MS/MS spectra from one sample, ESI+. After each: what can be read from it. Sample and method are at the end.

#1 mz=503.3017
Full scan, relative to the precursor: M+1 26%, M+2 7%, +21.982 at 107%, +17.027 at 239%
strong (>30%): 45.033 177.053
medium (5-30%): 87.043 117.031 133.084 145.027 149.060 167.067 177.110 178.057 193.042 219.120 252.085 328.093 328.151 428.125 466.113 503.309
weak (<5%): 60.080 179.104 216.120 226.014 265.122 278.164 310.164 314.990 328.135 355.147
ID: Tentative composition C22H47O12+. This ion alone may not settle the call. Estimated probability 0.77. Eluted at 432 s. CE 20.
Peak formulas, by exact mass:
  219.120 C10H19O5+
  177.053 C10H9O3+
  145.027 C9H5O2+
  133.084 C6H13O3+
  87.043 C4H7O2+
  45.033 C2H5O+

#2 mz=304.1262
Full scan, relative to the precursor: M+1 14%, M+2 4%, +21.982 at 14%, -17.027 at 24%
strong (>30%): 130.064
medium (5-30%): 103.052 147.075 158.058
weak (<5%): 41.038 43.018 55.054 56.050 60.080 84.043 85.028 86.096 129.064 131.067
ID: Tentatively indol-3-ylacetylglutamine, NC(=O)CCC(NC(=O)Cc1c[nH]c2ccccc12)C(=O)O (C15H17N3O4, [M+H]+). Estimated probability 0.69. Eluted at 433 s. CE 20.
Chance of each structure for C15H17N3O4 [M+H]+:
  indol-3-ylacetylglutamine, NC(=O)CCC(NC(=O)Cc1c[nH]c2ccccc12)C(=O)O, p=0.69
  other, p=0.31
Peak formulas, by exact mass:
  158.058 C10H8NO+ loss of C5H10N2O3
  147.075 C5H11N2O3+ loss of C10H7NO
  130.064 C9H8N+ loss of C6H10N2O4
  129.064 C5H9N2O2+ loss of C10H9NO2
  84.043 C4H6NO+
  43.018 C2H3O+

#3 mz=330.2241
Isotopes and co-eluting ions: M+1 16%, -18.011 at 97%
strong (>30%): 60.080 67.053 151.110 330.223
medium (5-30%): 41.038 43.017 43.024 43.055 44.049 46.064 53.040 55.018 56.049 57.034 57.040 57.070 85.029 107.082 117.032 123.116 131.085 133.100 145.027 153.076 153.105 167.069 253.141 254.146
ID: Tentatively the lipid CAR 10:1;O (C17H31NO5, [M+H]+). This scan alone may not settle the call. Estimated probability 0.63. Eluted at 433 s. CE 20.
Peak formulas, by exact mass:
  330.223 C17H32NO5+ (precursor)
  253.141 C14H21O4+ loss of C3H11NO
  167.069 C9H11O3+ loss of C8H21NO2
  145.027 C9H5O2+ loss of C8H27NO3
  133.100 C10H13+ loss of C7H19NO5
  131.085 C10H11+ loss of C7H21NO5
  123.116 C9H15+
  85.029 C4H5O2+
  67.053 C5H7+
  60.080 C3H10N+
  57.070 C4H9+
  57.034 C3H5O+
  56.049 C3H6N+
  55.018 C3H3O+
  46.064 C2H8N+
  44.049 C2H6N+
  43.055 C3H7+
  43.017 C2H3O+
  41.038 C3H5+

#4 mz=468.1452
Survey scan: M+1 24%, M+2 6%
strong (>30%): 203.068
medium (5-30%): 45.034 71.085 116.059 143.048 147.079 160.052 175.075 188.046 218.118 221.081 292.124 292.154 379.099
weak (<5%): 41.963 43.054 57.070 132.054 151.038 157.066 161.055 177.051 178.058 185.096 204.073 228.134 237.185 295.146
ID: Tentative composition C21H26NO11+. Estimated probability 0.59. Eluted at 433 s. CE 20.
Peak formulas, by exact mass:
  379.099 C18H19O9+ loss of C3H7NO2
  203.068 C12H11O3+
  175.075 C11H11O2+
  147.079 C10H11O+
  143.048 C10H7O+
  71.085 C5H11+
  57.070 C4H9+
  45.034 C2H5O+
  43.054 C3H7+

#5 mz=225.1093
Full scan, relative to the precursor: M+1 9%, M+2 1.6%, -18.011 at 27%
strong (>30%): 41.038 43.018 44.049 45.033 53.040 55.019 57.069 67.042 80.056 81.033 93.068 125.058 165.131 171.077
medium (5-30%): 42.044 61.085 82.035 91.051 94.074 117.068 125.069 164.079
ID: Tentative composition C12H17O4+. This scan alone may not settle the call. Eluted at 433 s. CE 20.

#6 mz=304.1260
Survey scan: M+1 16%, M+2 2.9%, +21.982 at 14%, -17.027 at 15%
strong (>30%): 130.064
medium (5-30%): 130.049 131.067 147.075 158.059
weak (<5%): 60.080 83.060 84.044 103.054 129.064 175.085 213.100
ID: Likely indol-3-ylacetylglutamine, NC(=O)CCC(NC(=O)Cc1c[nH]c2ccccc12)C(=O)O (C15H17N3O4, [M+H]+). Estimated probability 0.72. Eluted at 433 s. CE 20.
Chance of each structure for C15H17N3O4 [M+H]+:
  indol-3-ylacetylglutamine, NC(=O)CCC(NC(=O)Cc1c[nH]c2ccccc12)C(=O)O, p=0.72
  other, p=0.28
Peak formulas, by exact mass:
  175.085 C10H11N2O+ (*NC(=O)Cc1c[nH]c2ccccc12)
  158.059 C10H8NO+ (*C(=O)Cc1c[nH]c2ccccc12)
  147.075 C5H11N2O3+ (*NC(CCC(N)=O)C(=O)O)
  130.064 C9H8N+ indolylmethyl (quinolinium)
  130.049 C5H8NO3+ (*C(CCC(N)=O)C(=O)O)

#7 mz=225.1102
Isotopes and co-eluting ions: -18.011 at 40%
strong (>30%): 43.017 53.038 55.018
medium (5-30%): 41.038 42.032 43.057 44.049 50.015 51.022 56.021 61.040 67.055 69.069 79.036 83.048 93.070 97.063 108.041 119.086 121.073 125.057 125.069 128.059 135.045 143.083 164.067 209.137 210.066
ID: Tentative composition C12H17O4+. Estimated probability 0.78. Eluted at 433 s. CE 20.
Peak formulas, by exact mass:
  119.086 C9H11+ loss of C3H6O4
  97.063 C6H9O+ loss of C6H8O3
  83.048 C5H7O+ loss of C7H10O3
  69.069 C5H9+ loss of C7H8O4
  55.018 C3H3O+ loss of C9H14O3
  53.038 C4H5+ loss of C8H12O4
  51.022 C4H3+ loss of C8H14O4
  50.015 C4H2+•
  43.017 C2H3O+ loss of C10H14O3
  41.038 C3H5+ loss of C9H12O4

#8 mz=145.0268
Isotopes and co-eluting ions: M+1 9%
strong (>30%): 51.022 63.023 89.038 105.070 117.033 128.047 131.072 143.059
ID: Tentative composition C9H5O2+. This scan alone may not settle the call. Eluted at 433 s. CE 20.

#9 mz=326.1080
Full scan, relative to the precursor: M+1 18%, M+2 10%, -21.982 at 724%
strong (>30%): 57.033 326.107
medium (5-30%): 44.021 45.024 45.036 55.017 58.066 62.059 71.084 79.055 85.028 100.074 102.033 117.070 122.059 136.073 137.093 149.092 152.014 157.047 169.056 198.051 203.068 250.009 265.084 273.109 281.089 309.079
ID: Ion formula C15H17N3NaO4+; adduct and structure open. This ion alone may not settle the call. Eluted at 433 s. CE 20.

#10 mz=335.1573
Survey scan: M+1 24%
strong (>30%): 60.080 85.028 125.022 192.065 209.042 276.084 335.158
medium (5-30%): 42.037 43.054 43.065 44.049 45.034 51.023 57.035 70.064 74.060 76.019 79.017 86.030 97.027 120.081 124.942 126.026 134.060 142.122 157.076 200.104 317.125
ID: Neutral losses: C3H9N to 276.084. Formula candidates: C17H23N2O5+ (57% of fragment height). Under C17H23N2O5+: fragment formulas: 276.084 C14H14NO5+, 209.042 C10H9O5+, 192.065 C10H10NO3+, 142.122 C8H16NO+, 134.060 C8H8NO+, 125.022 C6H5O3+, 120.081 C8H10N+, 97.027 C5H5O2+, 85.028 C4H5O2+, 79.017 C5H3O+, 74.060 C3H8NO+, 70.064 C4H8N+, 60.080 C3H10N+, 51.023 C4H3+, 45.034 C2H5O+, 44.049 C2H6N+, 43.054 C3H7+. Eluted at 434 s. CE 20.

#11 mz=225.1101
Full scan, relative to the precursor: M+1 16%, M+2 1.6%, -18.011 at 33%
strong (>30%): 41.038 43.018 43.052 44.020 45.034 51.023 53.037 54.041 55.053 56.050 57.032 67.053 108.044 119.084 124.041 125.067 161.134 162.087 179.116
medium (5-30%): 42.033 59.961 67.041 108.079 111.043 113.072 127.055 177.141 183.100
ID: Tentative composition C12H17O4+. Eluted at 434 s. CE 20.

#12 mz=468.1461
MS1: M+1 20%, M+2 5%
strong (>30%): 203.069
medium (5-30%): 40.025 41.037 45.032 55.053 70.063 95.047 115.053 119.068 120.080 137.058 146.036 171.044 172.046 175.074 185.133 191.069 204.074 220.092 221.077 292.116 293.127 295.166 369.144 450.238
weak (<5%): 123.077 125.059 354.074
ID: Tentative composition C21H26NO11+. Estimated probability 0.56. Eluted at 434 s. CE 20.
Peak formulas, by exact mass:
  292.116 C15H18NO5+ loss of C6H8O6
  203.069 C12H11O3+
  191.069 C11H11O3+
  175.074 C11H11O2+
  137.058 C8H9O2+
  125.059 C7H9O2+
  120.080 C8H10N+
  115.053 C9H7+
  55.053 C4H7+
  45.032 C2H5O+

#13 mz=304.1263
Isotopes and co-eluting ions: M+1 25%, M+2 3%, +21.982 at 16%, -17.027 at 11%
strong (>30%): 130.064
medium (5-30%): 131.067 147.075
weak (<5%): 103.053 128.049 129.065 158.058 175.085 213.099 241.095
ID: Likely indol-3-ylacetylglutamine, NC(=O)CCC(NC(=O)Cc1c[nH]c2ccccc12)C(=O)O (C15H17N3O4, [M+H]+). Estimated probability 0.70. Eluted at 434 s. CE 20.
Chance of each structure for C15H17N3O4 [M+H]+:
  indol-3-ylacetylglutamine, NC(=O)CCC(NC(=O)Cc1c[nH]c2ccccc12)C(=O)O, p=0.70
  other, p=0.30
Peak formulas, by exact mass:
  175.085 C10H11N2O+ (*NC(=O)Cc1c[nH]c2ccccc12)
  158.058 C10H8NO+ (*C(=O)Cc1c[nH]c2ccccc12)
  147.075 C5H11N2O3+ (*NC(CCC(N)=O)C(=O)O)
  130.064 C9H8N+ indolylmethyl (quinolinium)

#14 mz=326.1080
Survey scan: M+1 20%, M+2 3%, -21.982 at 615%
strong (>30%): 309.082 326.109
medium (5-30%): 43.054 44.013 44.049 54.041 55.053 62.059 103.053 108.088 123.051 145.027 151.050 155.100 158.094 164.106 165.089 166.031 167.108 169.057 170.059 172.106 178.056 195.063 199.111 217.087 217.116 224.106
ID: Tentatively indol-3-ylacetylglutamine, NC(=O)CCC(NC(=O)Cc1c[nH]c2ccccc12)C(=O)O (C15H17N3O4, [M+Na]+). This ion alone may not settle the call. Estimated probability 0.69. Eluted at 434 s. CE 20.
Peak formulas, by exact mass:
  326.109 C15H17N3NaO4+ (precursor)
  309.082 C15H14N2NaO4+ loss of NH3
  172.106 C7H14N3O2+ loss of C8H3NaO2
  170.059 C11H8NO+ loss of C4H9N2NaO3
  169.057 C5H10N2NaO3+ loss of C10H7NO
  164.106 C10H14NO+ loss of C5H3N2NaO3
  145.027 C9H5O2+ loss of C6H12N3NaO2
  103.053 C8H7+
  62.059 C2H8NO+
  44.049 C2H6N+
  44.013 CH2NO+
  43.054 C3H7+

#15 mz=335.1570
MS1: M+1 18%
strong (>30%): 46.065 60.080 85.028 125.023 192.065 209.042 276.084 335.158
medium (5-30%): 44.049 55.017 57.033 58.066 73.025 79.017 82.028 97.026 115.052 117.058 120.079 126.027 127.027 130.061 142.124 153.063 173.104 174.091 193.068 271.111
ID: Tentative composition C17H23N2O5+. Estimated probability 0.54. Eluted at 434 s. CE 20.
Peak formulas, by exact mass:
  335.158 C17H23N2O5+ (precursor)
  276.084 C14H14NO5+ loss of C3H9N
  209.042 C10H9O5+ loss of C7H14N2
  192.065 C10H10NO3+ loss of C7H13NO2
  125.023 C6H5O3+
  120.079 C8H10N+
  85.028 C4H5O2+
  82.028 C4H4NO+
  79.017 C5H3O+
  60.080 C3H10N+
  57.033 C3H5O+
  55.017 C3H3O+
  46.065 C2H8N+
  44.049 C2H6N+

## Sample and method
Organism or sample type: Homo sapiens
MS platform: Bruker TIMS tof MS
Study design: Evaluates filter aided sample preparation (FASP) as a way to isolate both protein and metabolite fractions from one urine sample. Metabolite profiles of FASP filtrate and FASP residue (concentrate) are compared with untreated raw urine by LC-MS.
Material: urine
Extract: FASP residue (concentrate)
This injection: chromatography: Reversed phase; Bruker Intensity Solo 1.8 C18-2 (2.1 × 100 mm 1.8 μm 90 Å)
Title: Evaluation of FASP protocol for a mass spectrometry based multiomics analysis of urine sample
